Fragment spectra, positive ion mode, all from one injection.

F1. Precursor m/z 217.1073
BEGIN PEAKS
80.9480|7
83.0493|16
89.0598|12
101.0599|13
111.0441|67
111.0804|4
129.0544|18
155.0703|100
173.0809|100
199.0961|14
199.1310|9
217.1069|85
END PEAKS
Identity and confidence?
Tentatively Lactone G (AA-DEG), O=C1CCCCC(=O)OCCOCCO1 (C10H16O5, [M+H]+). Confidence 0.62. Eluted at 225 s.
Peak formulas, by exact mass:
- 83.0493: C5H7O+
- 89.0598: C4H9O2+
- 101.0599: C5H9O2+
- 111.0441: C6H7O2+
- 111.0804: C7H11O+
- 129.0544: C6H9O3+ (loss of C4H8O2)
- 155.0703: C8H11O3+ (loss of C2H6O2)
- 173.0809: C8H13O4+ (loss of C2H4O)
- 199.0961: C10H15O4+ (loss of H2O)
- 217.1069: C10H17O5+ (precursor)
Ranked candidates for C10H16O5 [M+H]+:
- 0.62 Lactone G (AA-DEG), O=C1CCCCC(=O)OCCOCCO1
- 0.38 not listed

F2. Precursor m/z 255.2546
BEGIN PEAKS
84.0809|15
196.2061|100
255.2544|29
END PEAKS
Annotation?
Best ion formula, uncertain: C14H31N4+. Confidence 0.67. Eluted at 232 s.
Peak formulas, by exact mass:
- 84.0809: C5H10N+
- 196.2061: C13H26N+ (loss of CH5N3)
- 255.2544: C14H31N4+ (precursor)

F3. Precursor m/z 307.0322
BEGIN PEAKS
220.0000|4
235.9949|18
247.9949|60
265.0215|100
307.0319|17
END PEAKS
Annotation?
Best ion formula, uncertain: C12H11N4O2S2+. Confidence 0.54. Eluted at 277 s.
Peak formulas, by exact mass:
- 220.0000: C9H6N3S2+ (loss of C3H5NO2)
- 235.9949: C9H6N3OS2+ (loss of C3H5NO)
- 247.9949: C10H6N3OS2+ (loss of C2H5NO)
- 265.0215: C10H9N4OS2+ (loss of C2H2O)
- 307.0319: C12H11N4O2S2+ (precursor)

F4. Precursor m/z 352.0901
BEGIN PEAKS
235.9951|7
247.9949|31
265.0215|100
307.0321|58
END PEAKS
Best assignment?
Losses from the precursor: C2H7N to 307.0321. Formula candidates: C11H19N3O8P+ 0.25. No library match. Eluted at 277 s.

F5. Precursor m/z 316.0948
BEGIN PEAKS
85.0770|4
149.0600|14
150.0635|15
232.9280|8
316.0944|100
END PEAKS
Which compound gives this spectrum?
Composition C18H15NNaO3+; not identified further. Another ion of the same compound would help confirm this. Eluted at 289 s.

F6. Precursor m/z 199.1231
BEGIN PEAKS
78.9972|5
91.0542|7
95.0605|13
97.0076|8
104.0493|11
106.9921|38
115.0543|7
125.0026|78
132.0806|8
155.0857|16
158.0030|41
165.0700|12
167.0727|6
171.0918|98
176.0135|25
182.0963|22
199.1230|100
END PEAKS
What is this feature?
Composition C13H15N2+; not identified further. Eluted at 327 s.

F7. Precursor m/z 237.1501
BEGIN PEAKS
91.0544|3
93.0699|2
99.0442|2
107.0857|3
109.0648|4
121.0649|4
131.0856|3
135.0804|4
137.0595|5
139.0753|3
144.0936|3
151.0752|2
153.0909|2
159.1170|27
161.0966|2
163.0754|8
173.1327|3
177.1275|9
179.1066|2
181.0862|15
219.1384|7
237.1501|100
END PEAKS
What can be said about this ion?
Ion C14H21O3+, likely [M+H]+ of C14H20O3; structure open. Confidence 0.89. Eluted at 328 s.
Peak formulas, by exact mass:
- 91.0544: C7H7+
- 93.0699: C7H9+
- 99.0442: C5H7O2+
- 107.0857: C8H11+
- 109.0648: C7H9O+
- 121.0649: C8H9O+
- 131.0856: C10H11+
- 135.0804: C9H11O+
- 137.0595: C8H9O2+
- 139.0753: C8H11O2+ (loss of C6H10O)
- 144.0936: C11H12+•
- 151.0752: C9H11O2+ (loss of C5H10O)
- 153.0909: C9H13O2+ (loss of C5H8O)
- 159.1170: C12H15+ (loss of C2H6O3)
- 161.0966: C11H13O+ (loss of C3H8O2)
- 163.0754: C10H11O2+ (loss of C4H10O)
- 173.1327: C13H17+ (loss of CH2O2 + H2O)
- 177.1275: C12H17O+ (loss of C2H4O2)
- 179.1066: C11H15O2+ (loss of C3H6O)
- 181.0862: C10H13O3+ (loss of C4H8)
- 219.1384: C14H19O2+ (loss of H2O)
- 237.1501: C14H21O3+ (precursor)

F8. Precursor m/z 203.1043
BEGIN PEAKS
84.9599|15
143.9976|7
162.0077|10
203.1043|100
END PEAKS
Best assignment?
Composition C11H16NaO2+; not identified further. Another ion of the same compound would help confirm this. Eluted at 374 s.

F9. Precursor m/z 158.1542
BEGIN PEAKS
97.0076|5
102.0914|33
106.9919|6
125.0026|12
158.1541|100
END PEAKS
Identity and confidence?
Ion C9H20NO+, likely [M+H]+ of C9H19NO; structure open. Confidence 0.82. Eluted at 396 s.
Peak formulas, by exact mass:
- 102.0914: C5H12NO+ (loss of C4H8)
- 158.1541: C9H20NO+ (precursor)

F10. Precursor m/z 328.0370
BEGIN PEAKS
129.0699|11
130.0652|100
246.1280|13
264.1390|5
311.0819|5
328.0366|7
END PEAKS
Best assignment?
Fragments with one fitting formula: 130.0652 C9H8N+. Possible markers: 130.0652 (indole methylene). Formula candidates: C17H11ClNO4+ 0.15. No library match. Eluted at 397 s.

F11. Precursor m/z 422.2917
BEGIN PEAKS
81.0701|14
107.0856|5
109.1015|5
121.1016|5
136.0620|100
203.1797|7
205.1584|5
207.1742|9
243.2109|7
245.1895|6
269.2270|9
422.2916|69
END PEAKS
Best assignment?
Best ion formula, uncertain: C24H40NO5+. A better scan would help confirm this. Much of the strong signal is not assigned to this ion. Eluted at 403 s.

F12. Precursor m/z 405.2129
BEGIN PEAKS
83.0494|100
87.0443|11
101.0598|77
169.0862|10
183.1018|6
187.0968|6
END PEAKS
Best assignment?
Ion C19H33O9+, likely [M+H]+ of C19H32O9; structure open. Confidence 0.90. Eluted at 413 s.
Peak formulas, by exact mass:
- 83.0494: C5H7O+
- 87.0443: C4H7O2+
- 101.0598: C5H9O2+
- 169.0862: C9H13O3+
- 183.1018: C10H15O3+
- 187.0968: C9H15O4+

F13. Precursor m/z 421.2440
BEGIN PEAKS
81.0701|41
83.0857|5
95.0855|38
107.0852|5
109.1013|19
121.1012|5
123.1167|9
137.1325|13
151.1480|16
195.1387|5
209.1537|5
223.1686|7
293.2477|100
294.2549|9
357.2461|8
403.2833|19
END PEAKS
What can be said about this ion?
Formula candidates: C20H37O9+ 0.67. The first would be C20H36O9 as [M+H]+. Under C20H37O9+: fragment formulas: 223.1686 C14H23O2+, 209.1537 C13H21O2+, 195.1387 C12H19O2+, 151.1480 C11H19+, 137.1325 C10H17+, 123.1167 C9H15+, 121.1012 C9H13+, 109.1013 C8H13+, 107.0852 C8H11+, 95.0855 C7H11+, 83.0857 C6H11+, 81.0701 C6H9+. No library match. Eluted at 417 s.

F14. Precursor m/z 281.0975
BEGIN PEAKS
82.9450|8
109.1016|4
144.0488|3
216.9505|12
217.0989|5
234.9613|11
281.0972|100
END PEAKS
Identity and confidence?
Likely inorganic or metal-containing ion. Confidence 0.80. Eluted at 424 s.

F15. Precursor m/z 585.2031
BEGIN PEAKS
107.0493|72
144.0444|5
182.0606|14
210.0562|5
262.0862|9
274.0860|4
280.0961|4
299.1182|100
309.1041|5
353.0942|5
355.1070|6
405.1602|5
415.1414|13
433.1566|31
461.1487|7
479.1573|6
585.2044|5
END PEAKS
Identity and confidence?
Formula candidates: C36H29N2O6+ 0.09. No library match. Eluted at 424 s.

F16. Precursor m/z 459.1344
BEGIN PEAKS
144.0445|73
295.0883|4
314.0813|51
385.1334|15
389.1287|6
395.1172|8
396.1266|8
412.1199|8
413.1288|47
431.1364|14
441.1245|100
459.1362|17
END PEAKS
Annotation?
Losses from the precursor: H2O to 441.1245, CH2O2 to 413.1288, C2H2O3 to 385.1334. Formula candidates: C29H19N2O4+ 0.80; C21H23N4O6S+ 0.17. The first would be C29H18N2O4 as [M+H]+. Under C29H19N2O4+: assigned ions: 441.1245 C29H17N2O3+, 413.1288 C28H17N2O2+, 395.1172 C28H15N2O+, 389.1287 C26H17N2O2+, 385.1334 C27H17N2O+, 314.0813 C20H12NO3+, 295.0883 C20H11N2O+, 144.0445 C9H6NO+. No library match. Eluted at 435 s.

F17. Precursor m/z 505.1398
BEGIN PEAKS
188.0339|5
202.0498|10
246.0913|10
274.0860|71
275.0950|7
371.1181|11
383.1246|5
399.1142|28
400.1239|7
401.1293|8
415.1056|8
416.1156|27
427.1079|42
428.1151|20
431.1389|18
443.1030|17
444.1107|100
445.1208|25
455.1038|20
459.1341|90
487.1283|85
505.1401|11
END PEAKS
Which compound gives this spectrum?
Ion C30H21N2O6+, likely [M+H]+ of C30H20N2O6; structure open. Confidence 0.80. Eluted at 449 s.
Peak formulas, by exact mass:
- 188.0339: C10H6NO3+
- 202.0498: C11H8NO3+
- 246.0913: C17H12NO+
- 274.0860: C18H12NO2+
- 371.1181: C26H15N2O+
- 399.1142: C27H15N2O2+
- 401.1293: C27H17N2O2+
- 427.1079: C28H15N2O3+ (loss of C2H6O3)
- 428.1151: C25H18NO6+ (loss of C5H3N)
- 431.1389: C28H19N2O3+ (loss of C2H2O3)
- 443.1030: C28H15N2O4+ (loss of C2H6O2)
- 444.1107: C28H16N2O4+•
- 445.1208: C28H17N2O4+ (loss of C2H4O2)
- 455.1038: C29H15N2O4+ (loss of CH6O2)
- 459.1341: C29H19N2O4+ (loss of CH2O2)
- 487.1283: C30H19N2O5+ (loss of H2O)
- 505.1401: C30H21N2O6+ (precursor)

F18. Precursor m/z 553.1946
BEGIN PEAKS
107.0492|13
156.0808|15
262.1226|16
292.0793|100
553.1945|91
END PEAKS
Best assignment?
Fragments with one fitting formula: 156.0808 C11H10N+. Formula candidates: C30H30N2NaO7+ 0.11. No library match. Eluted at 460 s.

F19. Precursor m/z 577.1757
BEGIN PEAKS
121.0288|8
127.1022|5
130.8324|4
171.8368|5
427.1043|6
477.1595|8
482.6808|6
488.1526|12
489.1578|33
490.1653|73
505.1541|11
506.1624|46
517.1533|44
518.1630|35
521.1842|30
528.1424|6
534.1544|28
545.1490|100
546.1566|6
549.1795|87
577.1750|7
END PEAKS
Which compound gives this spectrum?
Best ion formula, uncertain: C37H25N2O5+. Confidence 0.52. Eluted at 468 s.
Peak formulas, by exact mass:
- 121.0288: C7H5O2+
- 477.1595: C33H21N2O2+
- 488.1526: C34H20N2O2+•
- 505.1541: C34H21N2O3+ (loss of C3H4O2)
- 506.1624: C34H22N2O3+•
- 517.1533: C35H21N2O3+ (loss of C2H4O2)
- 518.1630: C35H22N2O3+•
- 521.1842: C35H25N2O3+ (loss of C2O2)
- 545.1490: C36H21N2O4+ (loss of CH4O)
- 549.1795: C36H25N2O4+ (loss of CO)
- 577.1750: C37H25N2O5+ (precursor)

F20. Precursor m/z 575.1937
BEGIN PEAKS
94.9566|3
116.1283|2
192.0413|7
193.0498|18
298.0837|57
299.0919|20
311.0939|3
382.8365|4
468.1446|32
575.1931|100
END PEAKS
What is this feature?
Formula candidates: C23H36NaO15+ 0.13. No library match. Eluted at 474 s.

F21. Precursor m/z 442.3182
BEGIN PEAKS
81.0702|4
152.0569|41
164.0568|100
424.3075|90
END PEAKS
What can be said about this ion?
Ion C25H40N5O2+, likely [M+H]+ of C25H39N5O2; structure open. Confidence 0.86. Eluted at 484 s.
Peak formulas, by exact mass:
- 81.0702: C6H9+
- 152.0569: C5H6N5O+
- 164.0568: C6H6N5O+
- 424.3075: C25H38N5O+ (loss of H2O)

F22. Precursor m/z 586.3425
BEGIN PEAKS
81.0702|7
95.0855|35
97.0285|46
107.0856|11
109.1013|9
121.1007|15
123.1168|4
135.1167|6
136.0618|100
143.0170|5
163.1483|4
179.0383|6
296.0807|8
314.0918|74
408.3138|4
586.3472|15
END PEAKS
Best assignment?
Fragments with one fitting formula: 135.1167 C10H15+, 121.1007 C9H13+, 109.1013 C8H13+, 107.0856 C8H11+, 97.0285 C5H5O2+, 95.0855 C7H11+, 81.0702 C6H9+. No formula scored well. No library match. Eluted at 494 s.

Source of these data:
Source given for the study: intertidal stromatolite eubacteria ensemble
Acquired on: Q Exactive
Preparation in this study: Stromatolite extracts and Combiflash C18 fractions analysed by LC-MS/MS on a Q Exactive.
Sample: flag: 3; setting: intertidal pool; material: stromatolite
Project: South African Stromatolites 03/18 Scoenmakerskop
